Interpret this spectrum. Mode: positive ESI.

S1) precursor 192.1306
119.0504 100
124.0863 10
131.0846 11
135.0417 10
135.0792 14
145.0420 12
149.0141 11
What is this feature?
Formula: undetermined. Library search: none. RT 3.3 min.

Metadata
Sample metadata: blank injection
